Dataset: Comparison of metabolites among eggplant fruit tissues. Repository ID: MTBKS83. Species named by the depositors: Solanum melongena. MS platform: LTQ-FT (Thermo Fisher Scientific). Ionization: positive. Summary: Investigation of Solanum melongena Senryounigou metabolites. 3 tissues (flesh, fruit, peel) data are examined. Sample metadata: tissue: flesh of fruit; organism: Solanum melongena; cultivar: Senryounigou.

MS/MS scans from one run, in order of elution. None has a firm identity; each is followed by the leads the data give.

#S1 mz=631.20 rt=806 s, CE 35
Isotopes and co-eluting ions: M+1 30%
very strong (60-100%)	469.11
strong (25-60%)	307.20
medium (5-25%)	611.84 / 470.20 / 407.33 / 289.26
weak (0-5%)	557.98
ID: Ion formula probably C26H35N2O16+. The call may need more than this one scan.

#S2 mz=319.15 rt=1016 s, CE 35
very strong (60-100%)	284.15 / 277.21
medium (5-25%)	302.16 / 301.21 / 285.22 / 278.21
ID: Ion formula probably C18H23O5+. The call may need more than this one scan.

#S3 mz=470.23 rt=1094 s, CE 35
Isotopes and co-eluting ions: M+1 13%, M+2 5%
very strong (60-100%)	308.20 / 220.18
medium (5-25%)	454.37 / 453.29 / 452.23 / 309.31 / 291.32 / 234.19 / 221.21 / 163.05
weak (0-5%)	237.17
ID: [M+H]+ of C25H31N3O6; a weak lead is Di-caffeoyl-spermidine, O=C(C=Cc1ccc(O)c(O)c1)NCCCCNCCCNC(=O)C=Cc1ccc(O)c(O)c1 or something close to it. The call may need more than this one scan.
Candidates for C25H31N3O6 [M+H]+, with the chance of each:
Di-caffeoyl-spermidine, O=C(C=Cc1ccc(O)c(O)c1)NCCCCNCCCNC(=O)C=Cc1ccc(O)c(O)c1 0.32
NCCCCN(CCCNC(=O)C=Cc1ccc(O)c(O)c1)C(=O)C=Cc1ccc(O)c(O)c1 0.11
NCCCN(CCCCNC(=O)C=Cc1ccc(O)c(O)c1)C(=O)C=Cc1ccc(O)c(O)c1 0.03
something else 0.54
